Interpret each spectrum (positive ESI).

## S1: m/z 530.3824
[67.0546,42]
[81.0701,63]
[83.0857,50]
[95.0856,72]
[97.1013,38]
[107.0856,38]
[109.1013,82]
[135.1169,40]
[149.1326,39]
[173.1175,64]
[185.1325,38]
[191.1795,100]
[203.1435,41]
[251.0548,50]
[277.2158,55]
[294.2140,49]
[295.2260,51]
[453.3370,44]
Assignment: Likely formula C32H48O5 ([M+NH4]+, ion C32H52NO5+). This scan alone may not settle the call. Elutes at 5.3 min.
Fragment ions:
- 453.3370 C30H45O3+ loss of C2H7NO2
- 295.2260 C18H31O3+
- 277.2158 C18H29O2+
- 203.1435 C14H19O+
- 191.1795 C14H23+
- 185.1325 C14H17+
- 173.1175 C9H17O3+
- 149.1326 C11H17+
- 135.1169 C10H15+
- 109.1013 C8H13+
- 107.0856 C8H11+
- 97.1013 C7H13+
- 95.0856 C7H11+
- 83.0857 C6H11+
- 81.0701 C6H9+
- 67.0546 C5H7+

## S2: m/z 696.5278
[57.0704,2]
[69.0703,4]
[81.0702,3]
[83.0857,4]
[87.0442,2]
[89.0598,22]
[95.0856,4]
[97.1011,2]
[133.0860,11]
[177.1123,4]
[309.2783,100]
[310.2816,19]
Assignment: [M+NH4]+ of C36H70O11; a weak lead is CCCCCCCCC=CCCCCCCCC(=O)OCCOCCOCCOCCOCCOCCOCCOCCOCCO or something close to it. Elutes at 5.3 min.
Fragment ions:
- 309.2783 C20H37O2+
- 133.0860 C6H13O3+
- 89.0598 C4H9O2+
Ranked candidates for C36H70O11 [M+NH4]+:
- CCCCCCCCC=CCCCCCCCC(=O)OCCOCCOCCOCCOCCOCCOCCOCCOCCO: 0.65
- none of these: 0.35

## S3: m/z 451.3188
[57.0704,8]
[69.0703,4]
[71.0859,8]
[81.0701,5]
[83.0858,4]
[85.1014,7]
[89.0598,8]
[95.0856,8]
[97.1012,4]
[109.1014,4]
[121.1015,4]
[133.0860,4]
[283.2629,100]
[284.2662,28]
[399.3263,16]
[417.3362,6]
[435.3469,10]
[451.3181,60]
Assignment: By mass alone: 95.0856 C7H11+, 89.0598 C4H9O2+, 85.1014 C6H13+, 71.0859 C5H11+, 57.0704 C4H9+. Formula candidates: C30H43O3+, score 0.50; C25H43N2O5+, score 0.13. Elutes at 5.3 min.

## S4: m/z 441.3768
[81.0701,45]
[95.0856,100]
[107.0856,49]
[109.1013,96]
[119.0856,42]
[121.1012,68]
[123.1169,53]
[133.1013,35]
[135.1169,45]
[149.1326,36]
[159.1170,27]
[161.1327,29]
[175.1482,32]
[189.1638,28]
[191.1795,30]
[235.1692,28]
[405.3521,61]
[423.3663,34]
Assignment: Neutral losses: H2O to 423.3663. By mass alone: 161.1327 C12H17+, 159.1170 C12H15+, 149.1326 C11H17+, 135.1169 C10H15+, 133.1013 C10H13+, 123.1169 C9H15+, 121.1012 C9H13+, 119.0856 C9H11+, 109.1013 C8H13+, 107.0856 C8H11+, 95.0856 C7H11+, 81.0701 C6H9+. Formula candidates: C27H53O2S+, score 0.09. Elutes at 5.3 min.

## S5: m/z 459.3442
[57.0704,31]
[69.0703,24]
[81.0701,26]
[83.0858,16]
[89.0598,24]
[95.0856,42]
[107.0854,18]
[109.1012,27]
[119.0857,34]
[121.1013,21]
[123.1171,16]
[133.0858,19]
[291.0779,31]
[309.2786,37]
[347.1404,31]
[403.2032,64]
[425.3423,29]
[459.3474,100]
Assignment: By mass alone: 123.1171 C9H15+, 121.1013 C9H13+, 119.0857 C9H11+, 109.1012 C8H13+, 107.0854 C8H11+, 95.0856 C7H11+, 89.0598 C4H9O2+, 83.0858 C6H11+, 81.0701 C6H9+, 69.0703 C5H9+, 57.0704 C4H9+. Elutes at 5.4 min.

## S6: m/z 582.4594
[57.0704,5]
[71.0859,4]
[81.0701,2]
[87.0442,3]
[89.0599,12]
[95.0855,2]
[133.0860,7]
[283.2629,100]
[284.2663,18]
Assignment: [M+NH4]+ of C30H60O9; probably CCCCCCCCCCCCCCCC(=O)OCCOCCOCCOCCOCCOCCOCCO or a near isomer. Elutes at 5.3 min.
Fragment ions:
- 283.2629 C18H35O2+
- 133.0860 C6H13O3+
- 89.0599 C4H9O2+
- 57.0704 C4H9+
Ranked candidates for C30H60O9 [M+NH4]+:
- CCCCCCCCCCCCCCCC(=O)OCCOCCOCCOCCOCCOCCOCCO: 0.71
- none of these: 0.29

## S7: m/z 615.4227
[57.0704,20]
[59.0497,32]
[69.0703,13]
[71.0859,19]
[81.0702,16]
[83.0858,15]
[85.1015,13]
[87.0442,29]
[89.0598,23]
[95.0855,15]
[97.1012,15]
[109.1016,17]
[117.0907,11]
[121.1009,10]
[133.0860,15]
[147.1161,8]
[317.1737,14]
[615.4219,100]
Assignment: Likely formula C35H60O7 ([M+Na]+, ion C35H60NaO7+). This scan alone may not settle the call. Elutes at 5.4 min.
Fragment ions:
- 615.4219 C35H60NaO7+ (precursor)
- 147.1161 C11H15+
- 121.1009 C9H13+
- 117.0907 C6H13O2+
- 109.1016 C8H13+
- 97.1012 C7H13+
- 95.0855 C7H11+
- 87.0442 C4H7O2+
- 85.1015 C6H13+
- 83.0858 C6H11+
- 81.0702 C6H9+
- 71.0859 C5H11+
- 69.0703 C5H9+
- 59.0497 C3H7O+
- 57.0704 C4H9+

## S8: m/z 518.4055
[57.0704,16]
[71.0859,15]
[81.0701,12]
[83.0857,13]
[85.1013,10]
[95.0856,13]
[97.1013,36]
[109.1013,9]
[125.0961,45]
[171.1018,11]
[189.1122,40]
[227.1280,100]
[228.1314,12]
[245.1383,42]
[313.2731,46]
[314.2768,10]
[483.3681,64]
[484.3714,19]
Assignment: Ion formula probably C28H56NO7+. Elutes at 5.4 min.
Fragment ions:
- 483.3681 C28H51O6+ loss of H2O + NH3
- 313.2731 C19H37O3+
- 245.1383 C12H21O5+
- 227.1280 C12H19O4+
- 189.1122 C9H17O4+
- 171.1018 C9H15O3+
- 125.0961 C8H13O+
- 109.1013 C8H13+
- 97.1013 C7H13+
- 95.0856 C7H11+
- 85.1013 C6H13+
- 83.0857 C6H11+
- 81.0701 C6H9+
- 71.0859 C5H11+
- 57.0704 C4H9+

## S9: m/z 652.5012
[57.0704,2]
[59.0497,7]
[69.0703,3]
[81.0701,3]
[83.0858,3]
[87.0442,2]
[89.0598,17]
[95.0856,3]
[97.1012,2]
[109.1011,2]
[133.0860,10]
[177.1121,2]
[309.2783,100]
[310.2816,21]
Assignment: [M+NH4]+ of C34H66O10; a weak lead is CCCCCCCCC=CCCCCCCCC(=O)OCCOCCOCCOCCOCCOCCOCCOCCO or something close to it. Elutes at 5.3 min.
Fragment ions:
- 309.2783 C20H37O2+
- 59.0497 C3H7O+
Ranked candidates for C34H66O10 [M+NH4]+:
- CCCCCCCCC=CCCCCCCCC(=O)OCCOCCOCCOCCOCCOCCOCCOCCO: 0.59
- none of these: 0.41

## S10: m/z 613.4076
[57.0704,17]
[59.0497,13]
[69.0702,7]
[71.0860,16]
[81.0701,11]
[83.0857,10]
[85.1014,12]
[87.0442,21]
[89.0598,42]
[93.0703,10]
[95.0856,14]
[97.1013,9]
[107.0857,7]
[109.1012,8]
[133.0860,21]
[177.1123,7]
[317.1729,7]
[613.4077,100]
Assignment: Likely formula C35H58O7 ([M+Na]+, ion C35H58NaO7+). This ion alone may not settle the call. Elutes at 5.2 min.
Fragment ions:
- 613.4077 C35H58NaO7+ (precursor)
- 109.1012 C8H13+
- 107.0857 C8H11+
- 97.1013 C7H13+
- 95.0856 C7H11+
- 93.0703 C7H9+
- 87.0442 C4H7O2+
- 85.1014 C6H13+
- 83.0857 C6H11+
- 81.0701 C6H9+
- 71.0860 C5H11+
- 69.0702 C5H9+
- 59.0497 C3H7O+
- 57.0704 C4H9+

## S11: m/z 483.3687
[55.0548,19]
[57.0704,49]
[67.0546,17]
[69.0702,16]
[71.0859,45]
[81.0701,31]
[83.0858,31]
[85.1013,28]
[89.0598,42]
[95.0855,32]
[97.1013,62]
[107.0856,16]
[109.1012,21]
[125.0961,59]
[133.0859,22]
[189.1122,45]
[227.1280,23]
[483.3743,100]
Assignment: Formula candidates: C28H51O6+, score 0.73. The first would be C28H50O6 as [M+H]+. If C28H51O6+: fragment formulas: 227.1280 C12H19O4+, 189.1122 C9H17O4+, 125.0961 C8H13O+, 109.1012 C8H13+, 107.0856 C8H11+, 97.1013 C7H13+, 95.0855 C7H11+, 85.1013 C6H13+, 83.0858 C6H11+, 81.0701 C6H9+, 71.0859 C5H11+, 69.0702 C5H9+, 67.0546 C5H7+, 57.0704 C4H9+, 55.0548 C4H7+. Elutes at 5.4 min.

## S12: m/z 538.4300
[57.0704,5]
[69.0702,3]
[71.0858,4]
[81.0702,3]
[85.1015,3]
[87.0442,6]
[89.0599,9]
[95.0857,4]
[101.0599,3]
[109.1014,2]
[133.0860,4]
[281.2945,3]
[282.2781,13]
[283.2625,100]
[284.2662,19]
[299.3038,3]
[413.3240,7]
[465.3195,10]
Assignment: [M+NH4]+ of C28H56O8; a weak lead is CCCCCCCCCCCCCCCC(=O)OCCOCCOCCOCCOCCOCCO or something close to it. Elutes at 5.3 min.
Fragment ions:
- 283.2625 C18H35O2+
- 282.2781 C18H36NO+
- 87.0442 C4H7O2+
- 57.0704 C4H9+
Ranked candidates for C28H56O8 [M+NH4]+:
- CCCCCCCCCCCCCCCC(=O)OCCOCCOCCOCCOCCOCCO: 0.59
- none of these: 0.41

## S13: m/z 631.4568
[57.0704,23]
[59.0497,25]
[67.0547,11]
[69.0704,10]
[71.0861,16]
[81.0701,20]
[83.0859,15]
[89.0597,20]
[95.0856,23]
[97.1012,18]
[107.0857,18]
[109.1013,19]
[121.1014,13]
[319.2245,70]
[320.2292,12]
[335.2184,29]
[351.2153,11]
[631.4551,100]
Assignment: Ion formula probably C38H63O7+. Elutes at 5.3 min.
Fragment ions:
- 631.4551 C38H63O7+ (precursor)
- 351.2153 C20H31O5+
- 121.1014 C9H13+
- 109.1013 C8H13+
- 107.0857 C8H11+
- 97.1012 C7H13+
- 95.0856 C7H11+
- 83.0859 C6H11+
- 81.0701 C6H9+
- 71.0861 C5H11+
- 69.0704 C5H9+
- 67.0547 C5H7+
- 59.0497 C3H7O+
- 57.0704 C4H9+

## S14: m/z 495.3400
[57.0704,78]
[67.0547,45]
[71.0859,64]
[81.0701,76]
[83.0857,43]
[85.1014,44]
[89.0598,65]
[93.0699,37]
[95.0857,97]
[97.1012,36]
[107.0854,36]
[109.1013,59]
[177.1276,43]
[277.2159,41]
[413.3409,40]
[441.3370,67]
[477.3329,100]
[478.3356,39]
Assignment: By mass alone: 109.1013 C8H13+, 107.0854 C8H11+, 97.1012 C7H13+, 95.0857 C7H11+, 93.0699 C7H9+, 89.0598 C4H9O2+, 85.1014 C6H13+, 83.0857 C6H11+, 81.0701 C6H9+, 71.0859 C5H11+, 67.0547 C5H7+, 57.0704 C4H9+. Formula candidates: C27H47N2O6+, score 0.29. Elutes at 5.3 min.

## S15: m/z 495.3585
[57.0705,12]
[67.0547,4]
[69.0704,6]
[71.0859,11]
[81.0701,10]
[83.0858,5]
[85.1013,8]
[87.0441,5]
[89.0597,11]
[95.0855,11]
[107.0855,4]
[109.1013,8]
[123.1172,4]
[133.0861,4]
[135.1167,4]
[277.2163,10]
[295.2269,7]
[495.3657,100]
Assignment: By mass alone: 135.1167 C10H15+, 123.1172 C9H15+, 109.1013 C8H13+, 107.0855 C8H11+, 95.0855 C7H11+, 89.0597 C4H9O2+, 87.0441 C4H7O2+, 85.1013 C6H13+, 83.0858 C6H11+, 81.0701 C6H9+, 71.0859 C5H11+, 69.0704 C5H9+, 67.0547 C5H7+, 57.0705 C4H9+. Elutes at 5.4 min.

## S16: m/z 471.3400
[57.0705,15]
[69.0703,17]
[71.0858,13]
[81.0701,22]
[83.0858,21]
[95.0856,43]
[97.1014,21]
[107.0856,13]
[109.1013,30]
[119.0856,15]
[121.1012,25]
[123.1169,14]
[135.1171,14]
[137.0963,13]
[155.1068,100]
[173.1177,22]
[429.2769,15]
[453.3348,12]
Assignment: By mass alone: 135.1171 C10H15+, 123.1169 C9H15+, 121.1012 C9H13+, 119.0856 C9H11+, 109.1013 C8H13+, 107.0856 C8H11+, 97.1014 C7H13+, 95.0856 C7H11+, 83.0858 C6H11+, 81.0701 C6H9+, 71.0858 C5H11+, 69.0703 C5H9+, 57.0705 C4H9+. Elutes at 5.3 min.

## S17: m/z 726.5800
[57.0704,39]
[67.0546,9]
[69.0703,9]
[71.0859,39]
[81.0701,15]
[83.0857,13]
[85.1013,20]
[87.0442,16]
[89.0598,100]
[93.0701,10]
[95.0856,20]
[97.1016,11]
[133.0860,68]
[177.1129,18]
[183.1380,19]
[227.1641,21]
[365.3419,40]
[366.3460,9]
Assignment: By mass alone: 97.1016 C7H13+, 95.0856 C7H11+, 93.0701 C7H9+, 89.0598 C4H9O2+, 87.0442 C4H7O2+, 85.1013 C6H13+, 83.0857 C6H11+, 81.0701 C6H9+, 71.0859 C5H11+, 69.0703 C5H9+, 67.0546 C5H7+, 57.0704 C4H9+. Elutes at 5.4 min.

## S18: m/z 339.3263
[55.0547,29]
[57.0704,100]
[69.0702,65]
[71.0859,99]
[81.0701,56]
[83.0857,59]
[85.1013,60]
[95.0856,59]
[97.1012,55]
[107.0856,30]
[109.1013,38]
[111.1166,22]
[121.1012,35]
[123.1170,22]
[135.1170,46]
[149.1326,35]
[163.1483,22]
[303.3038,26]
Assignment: [M+H-H2O]+ of C22H44O3; a weak lead is 8-hydroxydocosanoic acid, CCCCCCCCCCCCCCC(O)CCCCCCC(=O)O or something close to it. Class: Fatty Acyls. Elutes at 5.3 min.
Fragment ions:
- 303.3038 C22H39+ loss of 2 H2O
- 163.1483 C12H19+
- 149.1326 C11H17+
- 135.1170 C10H15+
- 123.1170 C9H15+
- 121.1012 C9H13+
- 111.1166 C8H15+
- 109.1013 C8H13+
- 107.0856 C8H11+
- 97.1012 C7H13+
- 95.0856 C7H11+
- 85.1013 C6H13+
- 83.0857 C6H11+
- 81.0701 C6H9+
- 71.0859 C5H11+
- 69.0702 C5H9+
- 57.0704 C4H9+
- 55.0547 C4H7+

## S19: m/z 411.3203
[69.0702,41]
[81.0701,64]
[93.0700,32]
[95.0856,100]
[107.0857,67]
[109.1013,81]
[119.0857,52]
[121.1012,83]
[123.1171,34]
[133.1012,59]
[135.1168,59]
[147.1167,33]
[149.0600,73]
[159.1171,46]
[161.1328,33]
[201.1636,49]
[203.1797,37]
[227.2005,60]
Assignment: By mass alone: 161.1328 C12H17+, 159.1171 C12H15+, 147.1167 C11H15+, 135.1168 C10H15+, 133.1012 C10H13+, 123.1171 C9H15+, 121.1012 C9H13+, 119.0857 C9H11+, 109.1013 C8H13+, 107.0857 C8H11+, 95.0856 C7H11+, 93.0700 C7H9+, 81.0701 C6H9+, 69.0702 C5H9+. Formula candidates: C23H43N2O4+, score 0.33. Elutes at 5.3 min.

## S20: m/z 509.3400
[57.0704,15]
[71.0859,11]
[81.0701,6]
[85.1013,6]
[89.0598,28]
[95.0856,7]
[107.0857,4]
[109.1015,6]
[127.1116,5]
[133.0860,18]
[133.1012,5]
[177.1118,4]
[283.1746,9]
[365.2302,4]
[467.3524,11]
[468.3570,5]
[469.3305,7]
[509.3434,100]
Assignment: By mass alone: 133.1012 C10H13+, 109.1015 C8H13+, 107.0857 C8H11+, 95.0856 C7H11+, 89.0598 C4H9O2+, 85.1013 C6H13+, 81.0701 C6H9+, 71.0859 C5H11+, 57.0704 C4H9+. Elutes at 5.3 min.

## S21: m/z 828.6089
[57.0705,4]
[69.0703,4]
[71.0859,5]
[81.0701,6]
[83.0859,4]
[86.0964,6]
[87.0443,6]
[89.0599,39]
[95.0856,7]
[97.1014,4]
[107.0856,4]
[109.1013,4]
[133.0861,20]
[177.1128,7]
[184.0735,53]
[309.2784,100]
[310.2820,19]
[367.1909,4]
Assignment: By mass alone: 95.0856 C7H11+, 89.0599 C4H9O2+, 87.0443 C4H7O2+, 86.0964 C5H12N+, 81.0701 C6H9+. Elutes at 5.3 min.

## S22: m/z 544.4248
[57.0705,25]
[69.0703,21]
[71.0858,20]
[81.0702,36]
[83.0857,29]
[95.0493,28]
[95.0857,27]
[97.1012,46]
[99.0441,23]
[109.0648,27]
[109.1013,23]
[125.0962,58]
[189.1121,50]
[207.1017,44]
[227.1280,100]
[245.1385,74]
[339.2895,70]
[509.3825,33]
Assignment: Ion formula probably C30H58NO7+. Elutes at 5.4 min.
Fragment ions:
- 509.3825 C30H53O6+ loss of H2O + NH3
- 339.2895 C21H39O3+
- 245.1385 C12H21O5+
- 227.1280 C12H19O4+
- 207.1017 C12H15O3+
- 189.1121 C9H17O4+
- 125.0962 C8H13O+
- 109.1013 C8H13+
- 109.0648 C7H9O+
- 99.0441 C5H7O2+
- 97.1012 C7H13+
- 95.0857 C7H11+
- 95.0493 C6H7O+
- 83.0857 C6H11+
- 81.0702 C6H9+
- 71.0858 C5H11+
- 69.0703 C5H9+
- 57.0705 C4H9+

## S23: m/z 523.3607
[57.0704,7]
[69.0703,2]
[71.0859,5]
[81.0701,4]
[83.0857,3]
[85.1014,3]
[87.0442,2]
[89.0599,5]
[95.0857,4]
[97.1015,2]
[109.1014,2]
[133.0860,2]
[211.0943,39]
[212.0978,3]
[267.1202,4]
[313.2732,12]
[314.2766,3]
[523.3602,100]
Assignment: Ion formula probably C28H52NaO7+. Elutes at 5.3 min.
Fragment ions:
- 523.3602 C28H52NaO7+ (precursor)
- 313.2732 C19H37O3+
- 267.1202 C12H20NaO5+
- 211.0943 C9H16NaO4+
- 109.1014 C8H13+
- 97.1015 C7H13+
- 95.0857 C7H11+
- 87.0442 C4H7O2+
- 85.1014 C6H13+
- 83.0857 C6H11+
- 81.0701 C6H9+
- 71.0859 C5H11+
- 69.0703 C5H9+
- 57.0704 C4H9+

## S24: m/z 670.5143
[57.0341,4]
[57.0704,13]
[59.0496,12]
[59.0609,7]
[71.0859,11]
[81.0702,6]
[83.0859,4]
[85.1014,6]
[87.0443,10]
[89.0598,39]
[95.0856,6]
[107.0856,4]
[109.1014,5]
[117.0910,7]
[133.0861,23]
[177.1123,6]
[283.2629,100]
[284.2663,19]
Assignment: Likely formula C34H68O11 ([M+NH4]+, ion C34H72NO11+). This scan alone may not settle the call. Elutes at 5.2 min.
Fragment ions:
- 283.2629 C18H35O2+
- 177.1123 C8H17O4+
- 133.0861 C6H13O3+
- 117.0910 C6H13O2+
- 109.1014 C8H13+
- 107.0856 C8H11+
- 95.0856 C7H11+
- 89.0598 C4H9O2+
- 87.0443 C4H7O2+
- 85.1014 C6H13+
- 83.0859 C6H11+
- 81.0702 C6H9+
- 71.0859 C5H11+
- 59.0496 C3H7O+
- 57.0704 C4H9+
- 57.0341 C3H5O+
Ranked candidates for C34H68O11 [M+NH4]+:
- CCCCCCCCCCCCCCCC(=O)OCCOCCOCCOCCOCCOCCOCCOCCOCCO: 0.31
- none of these: 0.69

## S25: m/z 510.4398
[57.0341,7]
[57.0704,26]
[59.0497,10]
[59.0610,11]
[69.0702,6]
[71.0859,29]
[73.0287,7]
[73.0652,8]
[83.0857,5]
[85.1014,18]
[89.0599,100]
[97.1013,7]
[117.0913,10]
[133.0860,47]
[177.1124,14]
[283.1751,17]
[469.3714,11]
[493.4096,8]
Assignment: [M+NH4]+ of C27H56O7; a weak lead is CCCCCCCCCCCCCCCOCCOCCOCCOCCOCCOCCO or something close to it. Class: Organooxygen compounds. This scan alone may not settle the call. Elutes at 5.3 min.
Fragment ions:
- 493.4096 C27H57O7+ loss of NH3
- 283.1751 C12H27O7+
- 117.0913 C6H13O2+
- 97.1013 C7H13+
- 85.1014 C6H13+
- 83.0857 C6H11+
- 73.0652 C4H9O+
- 73.0287 C3H5O2+
- 71.0859 C5H11+
- 69.0702 C5H9+
- 59.0497 C3H7O+
- 57.0704 C4H9+
- 57.0341 C3H5O+
Ranked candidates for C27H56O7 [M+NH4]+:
- CCCCCCCCCCCCCCCOCCOCCOCCOCCOCCOCCO: 0.32
- CCCCCCCCCCCCOCCOCCOCCOCCOCCOCCOC(C)C: 0.05
- none of these: 0.63

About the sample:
Species: Homo sapiens
Mass spectrometer: Q Exactive
Method: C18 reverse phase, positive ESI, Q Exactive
Time: day 0
Material: feces
Extract: ethanol-water (9:1)
Keywords: SEED, untargeted metabolomics, fecal
